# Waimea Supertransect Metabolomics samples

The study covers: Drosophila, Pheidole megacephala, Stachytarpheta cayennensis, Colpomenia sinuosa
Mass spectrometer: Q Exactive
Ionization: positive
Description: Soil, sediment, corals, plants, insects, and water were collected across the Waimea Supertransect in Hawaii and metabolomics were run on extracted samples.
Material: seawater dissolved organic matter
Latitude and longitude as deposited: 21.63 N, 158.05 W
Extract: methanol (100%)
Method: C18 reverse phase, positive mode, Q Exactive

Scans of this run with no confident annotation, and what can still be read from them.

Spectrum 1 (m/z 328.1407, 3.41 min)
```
145.1015 | 20% (C11H13+)
173.0961 | 22% (C12H13O+)
177.0914 | 26% (C11H13O2+)
187.1117 | 32% (C13H15O+)
189.0914 | 21% (C12H13O2+)
191.0701 | 25% (C11H11O3+)
191.1068 | 22% (C12H15O2+)
205.0862 | 34% (C12H13O3+)
205.1224 | 23% (C13H17O2+)
215.1069 | 24% (C14H15O2+)
219.1025 | 29% (C13H15O3+)
229.1226 | 26%
233.0812 | 41% (C13H13O4+ (loss of C2H9NO3))
233.1171 | 26% (C14H17O3+ (loss of CH5NO4))
247.0965 | 34% (C14H15O4+ (loss of CH7NO3))
247.1336 | 43%
251.0921 | 34% (C13H15O5+ (loss of C2H7NO2))
251.1281 | 22% (C14H19O4+ (loss of CH3NO3))
261.0745 | 20%
265.1075 | 50% (C14H17O5+ (loss of CH5NO2))
265.1431 | 26%
275.0923 | 25% (C15H15O5+ (loss of 2 H2O + NH3))
275.1282 | 56%
279.0871 | 26% (C14H15O6+ (loss of CH7NO))
293.1025 | 73% (C15H17O6+ (loss of H2O + NH3))
293.1389 | 100%
311.1132 | 70% (C15H19O7+ (loss of NH3))
311.1497 | 55%
```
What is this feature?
Best ion formula, uncertain: C15H22NO7+.

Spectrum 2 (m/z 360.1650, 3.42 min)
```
165.0914 | 7% (C10H13O2+)
177.0917 | 10% (C11H13O2+)
201.0917 | 8% (C13H13O2+)
205.0863 | 10%
208.1700 | 70% (C13H22NO+)
209.1733 | 100%
219.1018 | 13% (C13H15O3+)
233.0810 | 8% (C13H13O4+)
233.1170 | 9% (C14H17O3+)
233.1733 | 7%
237.1126 | 10% (C13H17O4+)
247.0965 | 17% (C14H15O4+)
251.0926 | 8% (C13H15O5+)
261.1135 | 9% (C15H17O4+ (loss of CH9NO4))
265.0718 | 7% (C13H13O6+ (loss of C3H13NO2))
265.1079 | 16% (C14H17O5+ (loss of C2H9NO3))
275.0923 | 8% (C15H15O5+ (loss of CH11NO3))
279.1232 | 17% (C15H19O5+ (loss of CH7NO3))
293.0662 | 7%
293.1028 | 13% (C15H17O6+ (loss of CH9NO2))
297.1340 | 11% (C15H21O6+ (loss of CH5NO2))
307.1184 | 18% (C16H19O6+ (loss of 2 H2O + NH3))
307.1547 | 10%
311.1129 | 9% (C15H19O7+ (loss of CH7NO))
325.0923 | 8%
325.1287 | 32% (C16H21O7+ (loss of H2O + NH3))
325.1654 | 8%
343.1405 | 9% (C16H23O8+ (loss of NH3))
```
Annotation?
The ion is C16H26NO8+.

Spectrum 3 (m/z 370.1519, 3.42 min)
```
99.0448 | 26% (C5H7O2+)
111.0445 | 34% (C6H7O2+)
143.0708 | 39% (C7H11O3+)
173.0964 | 23% (C12H13O+)
187.1120 | 24% (C13H15O+)
215.1068 | 32% (C14H15O2+)
229.0866 | 28% (C14H13O3+)
229.1219 | 37%
243.1022 | 27% (C15H15O3+)
247.0965 | 31% (C14H15O4+)
257.1187 | 23% (C16H17O3+)
261.1120 | 32% (C15H17O4+)
271.1337 | 36%
275.0921 | 37% (C15H15O5+ (loss of C2H9NO3))
275.1244 | 34%
289.1075 | 59% (C16H17O5+ (loss of CH7NO3))
289.1438 | 39%
299.1284 | 22%
303.0875 | 23% (C16H15O6+ (loss of CH9NO2))
307.1183 | 48% (C16H19O6+ (loss of CH5NO2))
307.1547 | 34%
317.1028 | 46% (C17H17O6+ (loss of 2 H2O + NH3))
317.1393 | 63%
321.0983 | 31% (C16H17O7+ (loss of CH7NO))
335.1128 | 91% (C17H19O7+ (loss of H2O + NH3))
335.1497 | 100%
353.1235 | 73% (C17H21O8+ (loss of NH3))
353.1609 | 46%
```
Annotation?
Ion C17H24NO8+, likely [M+NH4]+ of C17H20O8; structure open.

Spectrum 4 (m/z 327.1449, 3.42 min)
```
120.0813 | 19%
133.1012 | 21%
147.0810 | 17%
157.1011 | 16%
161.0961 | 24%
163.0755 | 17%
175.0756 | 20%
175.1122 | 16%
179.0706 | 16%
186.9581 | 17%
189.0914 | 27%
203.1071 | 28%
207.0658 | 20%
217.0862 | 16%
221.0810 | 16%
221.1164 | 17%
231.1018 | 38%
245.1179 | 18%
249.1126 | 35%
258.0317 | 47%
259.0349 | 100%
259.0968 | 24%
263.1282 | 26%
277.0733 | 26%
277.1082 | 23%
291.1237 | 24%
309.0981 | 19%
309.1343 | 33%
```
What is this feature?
Losses from the precursor: 2 H2O to 291.1237, C6H12O6 to 147.0810. Small ions: 157.1011 C12H13+, 133.1012 C10H13+, 120.0813 C8H10N+. Possible markers: 120.0813 (phenylalanine immonium). Formula: undetermined. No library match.

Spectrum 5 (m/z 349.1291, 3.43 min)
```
151.0759 | 12% (C9H11O2+)
159.0811 | 12% (C11H11O+)
173.0968 | 13% (C12H13O+)
183.1172 | 12% (C14H15+)
185.0967 | 13% (C13H13O+)
199.1125 | 14% (C14H15O+)
201.0918 | 16% (C13H13O2+)
211.1127 | 15% (C15H15O+)
215.1065 | 19% (C14H15O2+)
229.0866 | 16% (C14H13O3+)
229.1231 | 13% (C15H17O2+)
239.1076 | 12% (C16H15O2+)
243.1034 | 19% (C15H15O3+)
257.1187 | 16% (C16H17O3+ (loss of C2H4O4))
271.1012 | 20%
285.1136 | 15% (C17H17O4+ (loss of CH2O2 + H2O))
285.1488 | 17%
289.1125 | 24%
299.1017 | 16%
303.1248 | 25% (C17H19O5+ (loss of CH2O2))
313.1071 | 19% (C18H17O5+ (loss of 2 H2O))
313.1441 | 15%
317.1120 | 28%
317.1496 | 14%
331.0827 | 13%
331.1201 | 40% (C18H19O6+ (loss of H2O))
331.1564 | 26%
349.1281 | 100% (C18H21O7+ (precursor))
```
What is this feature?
Best ion formula, uncertain: C18H21O7+. This ion alone may not settle the call.

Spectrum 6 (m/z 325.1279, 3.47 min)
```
145.1015 | 34% (C11H13+)
159.0807 | 46% (C11H11O+)
163.0754 | 40% (C10H11O2+)
173.0963 | 49% (C12H13O+)
175.0758 | 38% (C11H11O2+)
177.0910 | 47% (C11H13O2+)
187.0759 | 47% (C12H11O2+)
191.0702 | 33% (C11H11O3+)
201.0913 | 52% (C13H13O2+)
203.1066 | 35% (C13H15O2+)
205.0860 | 62% (C12H13O3+)
215.1067 | 42% (C14H15O2+)
219.0653 | 65% (C12H11O4+)
219.1019 | 64% (C13H15O3+)
229.0862 | 43% (C14H13O3+ (loss of C2H8O4))
229.1224 | 40% (C15H17O2+ (loss of CH4O5))
233.0802 | 50%
233.1170 | 49%
247.0961 | 75%
261.1130 | 56% (C15H17O4+ (loss of CH2O2 + H2O))
261.1479 | 36%
265.1084 | 40% (C14H17O5+ (loss of C2H4O2))
279.1238 | 48% (C15H19O5+ (loss of CH2O2))
289.1110 | 40%
289.1441 | 37%
307.1180 | 71% (C16H19O6+ (loss of H2O))
307.1552 | 40%
325.1278 | 100% (C16H21O7+ (precursor))
```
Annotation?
Ion C16H21O7+, likely [M+H]+ of C16H20O7; structure open.

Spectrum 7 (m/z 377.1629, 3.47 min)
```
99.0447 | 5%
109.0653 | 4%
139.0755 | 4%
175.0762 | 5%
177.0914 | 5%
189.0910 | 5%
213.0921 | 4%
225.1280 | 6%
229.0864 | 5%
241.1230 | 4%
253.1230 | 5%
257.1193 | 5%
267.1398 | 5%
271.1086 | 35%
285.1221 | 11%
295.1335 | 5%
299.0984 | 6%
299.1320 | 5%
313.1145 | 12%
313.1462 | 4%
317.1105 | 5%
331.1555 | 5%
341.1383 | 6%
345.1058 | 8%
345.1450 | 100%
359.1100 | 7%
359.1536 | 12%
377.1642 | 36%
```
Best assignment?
Reads as calcium adduct ion (CaC14H31N3O4S+).

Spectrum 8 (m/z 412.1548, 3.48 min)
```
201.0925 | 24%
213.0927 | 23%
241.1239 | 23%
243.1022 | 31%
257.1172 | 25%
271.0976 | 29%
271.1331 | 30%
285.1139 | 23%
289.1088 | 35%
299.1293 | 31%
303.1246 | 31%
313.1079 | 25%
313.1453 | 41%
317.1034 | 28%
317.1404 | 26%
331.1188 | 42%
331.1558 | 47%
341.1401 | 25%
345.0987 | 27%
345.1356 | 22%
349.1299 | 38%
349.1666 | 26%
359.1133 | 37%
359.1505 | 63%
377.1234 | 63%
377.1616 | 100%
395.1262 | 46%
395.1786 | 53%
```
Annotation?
Reads as calcium adduct ion (CaC14H32N2O7S+).

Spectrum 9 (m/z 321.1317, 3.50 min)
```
105.0552 | 28% (C4H9O3+)
127.0394 | 26% (C6H7O3+)
145.1015 | 10% (C11H13+)
149.0601 | 16% (C9H9O2+)
173.0964 | 16% (C12H13O+)
187.0766 | 14% (C12H11O2+)
187.1124 | 18% (C13H15O+)
197.0963 | 13% (C14H13O+)
201.0908 | 18%
215.0699 | 17%
215.1063 | 24%
219.1024 | 10% (C13H15O3+)
229.0876 | 13% (C14H13O3+ (loss of C3H8O3))
229.1209 | 19%
233.1152 | 13%
243.0659 | 15% (C14H11O4+ (loss of C3H10O2))
243.1009 | 19%
257.1169 | 23%
261.0739 | 11%
261.1141 | 19% (C15H17O4+ (loss of C2H4O2))
275.0949 | 12%
275.1291 | 28% (C16H19O4+ (loss of CH2O2))
285.1182 | 19%
289.1176 | 18%
303.0880 | 13%
303.1245 | 35% (C17H19O5+ (loss of H2O))
303.1607 | 11%
321.1339 | 100% (C17H21O6+ (precursor))
```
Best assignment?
Ion C17H21O6+, likely [M+H]+ of C17H20O6; structure open. A better scan would help confirm this.

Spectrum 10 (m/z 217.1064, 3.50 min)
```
83.0498 | 18% (C5H7O+)
85.0655 | 4% (C5H9O+)
89.0240 | 3%
89.0605 | 8% (C4H9O2+)
101.0602 | 15% (C5H9O2+)
105.0704 | 3%
111.0446 | 64% (C6H7O2+)
119.0859 | 3%
121.0651 | 2%
125.0602 | 2%
127.0759 | 4% (C7H11O2+ (loss of C3H6O3))
129.0548 | 17% (C6H9O3+ (loss of C4H8O2))
133.1013 | 2%
143.0860 | 3%
144.0449 | 3%
145.1019 | 4%
153.0187 | 3%
155.0705 | 100% (C8H11O3+ (loss of C2H6O2))
157.1020 | 4%
161.0964 | 3%
171.1173 | 5%
173.0812 | 86% (C8H13O4+ (loss of C2H4O))
175.0759 | 3%
175.1124 | 3%
189.0918 | 4%
189.1281 | 3%
199.0971 | 9% (C10H15O4+ (loss of H2O))
217.1075 | 58% (C10H17O5+ (precursor))
```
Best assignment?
[M+H]+ of C10H16O5; best candidate, uncertain: Lactone G (AA-DEG), O=C1CCCCC(=O)OCCOCCO1.
Candidates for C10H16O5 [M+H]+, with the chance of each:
  Lactone G (AA-DEG), O=C1CCCCC(=O)OCCOCCO1 (0.61)
  not listed (0.39)

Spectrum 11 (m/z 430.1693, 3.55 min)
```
89.0604 | 30% (C4H9O2+)
173.0961 | 27% (C12H13O+)
201.0920 | 30% (C13H13O2+)
203.0708 | 28% (C12H11O3+)
215.1065 | 28% (C14H15O2+)
229.0857 | 30%
257.1177 | 29% (C16H17O3+)
261.1123 | 28% (C15H17O4+)
275.0927 | 30%
289.1081 | 46% (C16H17O5+)
299.1284 | 33% (C18H19O4+)
303.0869 | 29% (C16H15O6+)
303.1230 | 40% (C17H19O5+)
307.1191 | 29% (C16H19O6+)
317.1030 | 50% (C17H17O6+)
317.1393 | 36% (C18H21O5+)
331.1181 | 32% (C18H19O6+ (loss of CH9NO4))
331.1545 | 29%
335.1135 | 47% (C17H19O7+ (loss of C2H9NO3))
349.1285 | 61% (C18H21O7+ (loss of CH7NO3))
363.1078 | 52% (C18H19O8+ (loss of CH9NO2))
367.1396 | 38% (C18H23O8+ (loss of CH5NO2))
377.1188 | 53%
377.1645 | 53%
381.1185 | 39% (C18H21O9+ (loss of CH7NO))
395.1305 | 100%
395.1817 | 47%
413.1437 | 39%
```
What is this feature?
Ion C19H28NO10+, likely [M+NH4]+ of C19H24O10; structure open.

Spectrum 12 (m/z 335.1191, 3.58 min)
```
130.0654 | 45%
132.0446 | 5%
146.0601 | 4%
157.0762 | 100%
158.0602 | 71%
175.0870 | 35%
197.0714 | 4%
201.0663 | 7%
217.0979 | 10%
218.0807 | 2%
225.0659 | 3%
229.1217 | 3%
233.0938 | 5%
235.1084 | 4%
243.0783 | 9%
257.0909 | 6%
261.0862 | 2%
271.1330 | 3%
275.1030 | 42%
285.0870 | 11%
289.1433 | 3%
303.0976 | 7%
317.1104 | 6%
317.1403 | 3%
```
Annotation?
Reads as calcium adduct ion (CaC8H24N4O6Na+).

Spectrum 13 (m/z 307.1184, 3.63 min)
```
145.1012 | 25% (C11H13+)
157.1013 | 22% (C12H13+)
159.0805 | 31% (C11H11O+)
159.1168 | 22% (C12H15+)
173.0960 | 39% (C12H13O+)
187.0752 | 26% (C12H11O2+)
187.1119 | 40% (C13H15O+)
189.0912 | 18% (C12H13O2+)
201.0910 | 41% (C13H13O2+)
201.1278 | 32% (C14H17O+)
203.1065 | 20%
205.0858 | 21% (C12H13O3+)
215.0702 | 23% (C13H11O3+ (loss of C3H8O3))
215.1067 | 27% (C14H15O2+ (loss of C2H4O4))
219.1008 | 30%
229.0874 | 30% (C14H13O3+ (loss of C2H6O3))
229.1208 | 32%
243.1019 | 34% (C15H15O3+ (loss of CH2O2 + H2O))
243.1380 | 24%
247.0592 | 27%
247.0948 | 54%
247.1312 | 20%
261.1113 | 39%
261.1486 | 26%
275.0953 | 24%
289.1089 | 36% (C16H17O5+ (loss of H2O))
289.1482 | 35%
307.1180 | 100% (C16H19O6+ (precursor))
```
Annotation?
Best ion formula, uncertain: C16H19O6+.

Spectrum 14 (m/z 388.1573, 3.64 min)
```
177.0912 | 32% (C11H13O2+)
205.0861 | 35% (C12H13O3+)
215.1072 | 30% (C14H15O2+)
219.1019 | 35% (C13H15O3+)
231.1021 | 34% (C14H15O3+)
233.0810 | 46% (C13H13O4+)
247.0973 | 36% (C14H15O4+)
261.0759 | 33% (C14H13O5+)
261.1120 | 30%
265.1073 | 41% (C14H17O5+)
275.0917 | 40%
275.1282 | 42%
279.0893 | 32%
279.1211 | 36% (C13H20NaO5+)
293.1025 | 69% (C15H17O6+ (loss of H10NNaO3))
293.1383 | 38% (C14H22NaO5+ (loss of CH5NO4))
303.1229 | 39%
307.1182 | 44%
307.1547 | 45%
321.0972 | 59%
321.1341 | 43%
325.1285 | 52% (C14H22NaO7+ (loss of CH5NO2))
335.1127 | 46%
335.1494 | 57%
339.1075 | 52%
353.1234 | 100%
353.1603 | 67%
371.1341 | 37% (C15H24NaO9+ (loss of NH3))
```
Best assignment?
Best ion formula, uncertain: C15H27NNaO9+. This ion alone may not settle the call.

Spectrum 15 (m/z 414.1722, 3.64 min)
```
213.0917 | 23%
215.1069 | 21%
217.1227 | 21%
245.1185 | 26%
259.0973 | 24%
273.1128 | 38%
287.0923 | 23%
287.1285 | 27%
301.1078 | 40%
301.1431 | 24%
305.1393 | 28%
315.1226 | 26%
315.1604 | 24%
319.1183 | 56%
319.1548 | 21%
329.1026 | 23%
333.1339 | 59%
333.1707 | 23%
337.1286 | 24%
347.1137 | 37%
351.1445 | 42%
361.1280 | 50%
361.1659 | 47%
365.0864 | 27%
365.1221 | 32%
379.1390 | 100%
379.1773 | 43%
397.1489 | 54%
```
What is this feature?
Reads as metal adduct ion.

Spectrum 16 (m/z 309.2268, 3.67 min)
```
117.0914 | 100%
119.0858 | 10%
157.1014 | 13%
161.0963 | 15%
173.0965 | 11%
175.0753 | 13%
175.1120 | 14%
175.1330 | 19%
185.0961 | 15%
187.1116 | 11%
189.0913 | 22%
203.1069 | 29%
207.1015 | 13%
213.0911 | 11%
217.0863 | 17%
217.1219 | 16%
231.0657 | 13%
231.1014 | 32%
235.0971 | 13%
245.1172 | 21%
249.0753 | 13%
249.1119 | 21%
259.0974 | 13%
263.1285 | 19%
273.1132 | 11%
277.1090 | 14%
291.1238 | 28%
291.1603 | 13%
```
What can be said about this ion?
Ion C15H33O6+, likely [M+H]+ of C15H32O6; structure open. Some main peaks are unassigned, so the spectrum may be mixed.

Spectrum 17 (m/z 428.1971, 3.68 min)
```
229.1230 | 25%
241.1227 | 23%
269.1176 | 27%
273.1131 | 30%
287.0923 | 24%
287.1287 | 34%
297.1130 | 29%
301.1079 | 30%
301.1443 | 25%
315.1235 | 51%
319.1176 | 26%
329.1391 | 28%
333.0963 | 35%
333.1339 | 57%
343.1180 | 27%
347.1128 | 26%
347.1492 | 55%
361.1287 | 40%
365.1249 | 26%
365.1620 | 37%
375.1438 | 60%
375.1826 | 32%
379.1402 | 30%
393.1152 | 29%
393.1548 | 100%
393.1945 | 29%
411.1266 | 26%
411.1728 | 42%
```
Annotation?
Losses from the precursor: NH3 to 411.1728. Formula: undetermined. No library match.

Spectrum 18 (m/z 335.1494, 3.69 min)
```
109.0654 | 16% (C7H9O+)
171.1172 | 15% (C13H15+)
173.0965 | 18% (C12H13O+)
187.0751 | 15%
187.1119 | 21% (C13H15O+)
197.0967 | 15% (C14H13O+)
201.0909 | 19% (C13H13O2+)
201.1277 | 22% (C14H17O+)
211.1125 | 17% (C15H15O+)
215.0713 | 19% (C13H11O3+)
215.1072 | 33% (C14H15O2+)
229.0853 | 26%
229.1219 | 30%
243.1004 | 16%
243.1385 | 19% (C16H19O2+ (loss of C2H4O4))
247.1330 | 16% (C15H19O3+ (loss of C3H4O3))
257.0796 | 18%
257.1167 | 31%
271.1337 | 33% (C17H19O3+ (loss of CH2O2 + H2O))
275.0931 | 23% (C15H15O5+ (loss of C3H8O))
275.1275 | 24%
289.1082 | 17% (C16H17O5+ (loss of C2H6O))
289.1444 | 30% (C17H21O4+ (loss of CH2O2))
299.1281 | 25% (C18H19O4+ (loss of 2 H2O))
303.1281 | 18%
317.1046 | 20%
317.1399 | 49% (C18H21O5+ (loss of H2O))
335.1494 | 100% (C18H23O6+ (precursor))
```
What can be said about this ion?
Ion C18H23O6+, likely [M+H]+ of C18H22O6; structure open.

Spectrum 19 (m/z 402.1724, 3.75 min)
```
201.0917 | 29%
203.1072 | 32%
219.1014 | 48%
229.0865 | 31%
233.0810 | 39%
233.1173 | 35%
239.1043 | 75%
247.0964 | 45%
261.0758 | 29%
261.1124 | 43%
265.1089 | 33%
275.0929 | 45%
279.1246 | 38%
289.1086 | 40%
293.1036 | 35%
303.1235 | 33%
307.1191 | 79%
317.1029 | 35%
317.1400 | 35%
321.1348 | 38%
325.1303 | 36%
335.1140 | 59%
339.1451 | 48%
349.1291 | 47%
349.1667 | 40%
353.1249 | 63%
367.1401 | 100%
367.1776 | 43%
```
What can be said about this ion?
Reads as metal adduct ion.
